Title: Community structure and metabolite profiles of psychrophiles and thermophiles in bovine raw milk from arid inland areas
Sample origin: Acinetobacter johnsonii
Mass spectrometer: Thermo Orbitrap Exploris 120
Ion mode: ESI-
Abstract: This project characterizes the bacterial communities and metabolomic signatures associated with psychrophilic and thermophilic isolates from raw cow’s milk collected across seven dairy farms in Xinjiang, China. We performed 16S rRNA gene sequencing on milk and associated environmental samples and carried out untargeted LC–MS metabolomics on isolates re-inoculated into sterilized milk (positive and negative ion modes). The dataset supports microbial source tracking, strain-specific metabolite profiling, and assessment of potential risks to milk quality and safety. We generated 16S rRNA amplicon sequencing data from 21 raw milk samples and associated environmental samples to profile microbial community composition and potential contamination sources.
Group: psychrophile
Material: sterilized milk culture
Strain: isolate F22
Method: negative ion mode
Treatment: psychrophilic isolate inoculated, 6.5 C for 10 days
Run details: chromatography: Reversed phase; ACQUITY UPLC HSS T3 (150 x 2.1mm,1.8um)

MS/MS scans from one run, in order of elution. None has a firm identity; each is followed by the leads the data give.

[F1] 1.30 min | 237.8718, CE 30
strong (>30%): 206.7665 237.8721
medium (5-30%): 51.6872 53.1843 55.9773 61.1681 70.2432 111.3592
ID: Reads as inorganic or metal-containing ion. This scan alone may not settle the call.

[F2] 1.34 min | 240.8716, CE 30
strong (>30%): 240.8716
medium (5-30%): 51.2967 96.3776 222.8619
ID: Reads as inorganic or metal-containing ion. This scan alone may not settle the call.

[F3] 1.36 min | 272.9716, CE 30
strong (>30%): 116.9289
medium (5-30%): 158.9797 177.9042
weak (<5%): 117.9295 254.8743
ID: Reads as inorganic or metal-containing ion. The spectrum may be mixed.

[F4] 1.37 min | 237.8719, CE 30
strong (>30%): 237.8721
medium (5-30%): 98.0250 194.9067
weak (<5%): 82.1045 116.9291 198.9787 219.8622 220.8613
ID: Reads as inorganic or metal-containing ion.

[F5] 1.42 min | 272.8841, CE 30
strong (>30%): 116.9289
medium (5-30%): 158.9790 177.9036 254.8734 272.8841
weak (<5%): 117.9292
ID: Reads as inorganic or metal-containing ion.

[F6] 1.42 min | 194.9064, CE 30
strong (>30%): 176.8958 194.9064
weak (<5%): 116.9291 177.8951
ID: Reads as inorganic or metal-containing ion.

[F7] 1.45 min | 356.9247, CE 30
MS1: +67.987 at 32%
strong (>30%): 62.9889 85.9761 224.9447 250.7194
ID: Reads as inorganic or metal-containing ion.

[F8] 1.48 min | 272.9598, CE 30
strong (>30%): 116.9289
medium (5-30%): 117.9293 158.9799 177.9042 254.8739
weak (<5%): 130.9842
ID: Reads as inorganic or metal-containing ion. The spectrum may be mixed.

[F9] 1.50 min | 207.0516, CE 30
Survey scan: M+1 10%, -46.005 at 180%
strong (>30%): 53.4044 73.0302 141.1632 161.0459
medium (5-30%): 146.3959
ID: The ion is C7H11O7-.
Peak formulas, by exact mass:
  161.0459 C6H9O5- loss of CH2O2
  73.0302 C3H5O2-

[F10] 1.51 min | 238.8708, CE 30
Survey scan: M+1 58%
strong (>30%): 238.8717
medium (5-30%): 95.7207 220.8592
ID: Reads as inorganic or metal-containing ion. This scan alone may not settle the call.

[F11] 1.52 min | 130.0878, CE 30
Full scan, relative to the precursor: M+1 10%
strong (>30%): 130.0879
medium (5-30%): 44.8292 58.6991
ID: The ion is C6H12NO2-. This scan alone may not settle the call.

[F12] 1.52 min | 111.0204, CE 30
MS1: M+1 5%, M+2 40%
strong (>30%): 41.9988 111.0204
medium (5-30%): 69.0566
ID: The ion is C4H3N2O2-.
Peak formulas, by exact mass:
  111.0204 C4H3N2O2- (precursor)
  41.9988 CNO- loss of C3H3NO
Possible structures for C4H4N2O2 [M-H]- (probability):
  Uracil, O=c1cc[nH]c(=O)[nH]1 (22%)
  none of these (78%)

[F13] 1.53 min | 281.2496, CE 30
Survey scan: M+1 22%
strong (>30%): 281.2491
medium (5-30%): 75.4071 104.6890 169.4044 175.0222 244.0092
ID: The ion is C18H33O2-. This scan alone may not settle the call.

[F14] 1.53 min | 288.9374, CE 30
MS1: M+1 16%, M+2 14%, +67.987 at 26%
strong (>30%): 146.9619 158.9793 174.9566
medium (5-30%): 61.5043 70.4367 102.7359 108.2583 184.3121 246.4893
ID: Reads as inorganic or metal-containing ion.

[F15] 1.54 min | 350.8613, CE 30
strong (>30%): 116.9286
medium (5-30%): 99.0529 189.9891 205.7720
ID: Reads as inorganic or metal-containing ion.
